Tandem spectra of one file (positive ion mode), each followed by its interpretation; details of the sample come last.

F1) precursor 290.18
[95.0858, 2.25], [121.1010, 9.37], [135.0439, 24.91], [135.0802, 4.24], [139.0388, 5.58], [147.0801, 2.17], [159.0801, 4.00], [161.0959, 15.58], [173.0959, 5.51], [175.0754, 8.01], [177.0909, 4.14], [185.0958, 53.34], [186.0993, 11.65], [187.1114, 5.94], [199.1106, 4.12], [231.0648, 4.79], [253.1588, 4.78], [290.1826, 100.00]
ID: No confident formula. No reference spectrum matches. Observed at 3.2 min.

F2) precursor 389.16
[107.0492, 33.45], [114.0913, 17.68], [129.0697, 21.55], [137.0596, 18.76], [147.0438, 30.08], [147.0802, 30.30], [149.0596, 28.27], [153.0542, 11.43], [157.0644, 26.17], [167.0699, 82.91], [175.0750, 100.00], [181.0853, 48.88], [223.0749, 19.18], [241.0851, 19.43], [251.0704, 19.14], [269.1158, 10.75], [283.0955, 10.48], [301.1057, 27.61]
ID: Fragments with one fitting formula: 129.0697 C10H9+, 114.0913 C6H12NO+, 107.0492 C7H7O+. No confident formula. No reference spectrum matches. Observed at 3.2 min.

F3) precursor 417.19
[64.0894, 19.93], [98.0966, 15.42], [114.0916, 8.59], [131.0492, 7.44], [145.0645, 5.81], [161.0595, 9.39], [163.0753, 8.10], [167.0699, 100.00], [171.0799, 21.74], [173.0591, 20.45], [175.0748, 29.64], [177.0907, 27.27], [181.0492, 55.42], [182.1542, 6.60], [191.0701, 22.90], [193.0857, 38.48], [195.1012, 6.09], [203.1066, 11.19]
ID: Fragments with one fitting formula: 114.0916 C6H12NO+, 98.0966 C6H12N+. No confident formula. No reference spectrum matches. Observed at 3.2 min.

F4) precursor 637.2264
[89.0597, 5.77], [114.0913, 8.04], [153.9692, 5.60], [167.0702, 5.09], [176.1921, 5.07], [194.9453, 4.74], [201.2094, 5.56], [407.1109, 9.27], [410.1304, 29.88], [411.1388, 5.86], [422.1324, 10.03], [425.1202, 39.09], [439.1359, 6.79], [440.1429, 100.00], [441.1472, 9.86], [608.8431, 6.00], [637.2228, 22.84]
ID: Fragments with one fitting formula: 114.0913 C6H12NO+, 89.0597 C4H9O2+. No confident formula. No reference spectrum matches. Observed at 3.2 min.

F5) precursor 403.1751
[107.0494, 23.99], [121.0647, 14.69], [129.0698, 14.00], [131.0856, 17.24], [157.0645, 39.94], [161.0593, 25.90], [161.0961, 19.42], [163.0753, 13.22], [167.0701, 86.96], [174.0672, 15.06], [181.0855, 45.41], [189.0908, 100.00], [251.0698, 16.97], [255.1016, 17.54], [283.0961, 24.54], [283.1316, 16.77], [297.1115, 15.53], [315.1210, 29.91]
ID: Fragments with one fitting formula: 131.0856 C10H11+, 129.0698 C10H9+, 121.0647 C8H9O+, 107.0494 C7H7O+. No confident formula. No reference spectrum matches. Observed at 3.2 min.

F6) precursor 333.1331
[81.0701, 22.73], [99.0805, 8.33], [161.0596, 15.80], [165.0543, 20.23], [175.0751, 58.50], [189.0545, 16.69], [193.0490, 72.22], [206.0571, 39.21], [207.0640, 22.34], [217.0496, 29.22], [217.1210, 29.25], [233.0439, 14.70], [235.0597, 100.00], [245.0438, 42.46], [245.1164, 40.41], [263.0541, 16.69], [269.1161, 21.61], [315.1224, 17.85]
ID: Fragments with one fitting formula: 99.0805 C6H11O+, 81.0701 C6H9+. No confident formula. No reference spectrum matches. Observed at 3.1 min.

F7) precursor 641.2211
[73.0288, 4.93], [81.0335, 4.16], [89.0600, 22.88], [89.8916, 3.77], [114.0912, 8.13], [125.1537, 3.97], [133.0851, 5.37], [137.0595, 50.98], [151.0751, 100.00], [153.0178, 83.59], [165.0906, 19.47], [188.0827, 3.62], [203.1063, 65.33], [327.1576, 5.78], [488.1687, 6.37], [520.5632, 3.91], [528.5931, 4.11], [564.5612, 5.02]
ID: Fragments with one fitting formula: 114.0912 C6H12NO+, 89.0600 C4H9O2+. Commonly read as 89.0600 (polyethylene glycol unit), though other structures fit. No confident formula. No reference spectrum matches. Observed at 3.2 min.

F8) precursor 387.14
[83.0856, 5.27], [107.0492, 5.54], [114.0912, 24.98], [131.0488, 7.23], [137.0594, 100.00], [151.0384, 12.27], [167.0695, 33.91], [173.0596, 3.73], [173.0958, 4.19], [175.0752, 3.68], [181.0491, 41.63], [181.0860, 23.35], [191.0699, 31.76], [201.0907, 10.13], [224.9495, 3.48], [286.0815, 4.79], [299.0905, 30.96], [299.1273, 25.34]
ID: Fragments with one fitting formula: 114.0912 C6H12NO+, 107.0492 C7H7O+, 83.0856 C6H11+. No confident formula. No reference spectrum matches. Observed at 3.2 min.

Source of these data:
Sample origin: Euphorbiaceae
Mass spectrometer: Q-Exactive Plus
Preparation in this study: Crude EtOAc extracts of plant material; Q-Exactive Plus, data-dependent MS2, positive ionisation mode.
Setting: New Caledonia
Extract: ethyl acetate
Material: plant crude extract
Method: Q-Exactive Plus, ddMS2, positive mode
Study: New Caledonian Euphorbiaceae part1
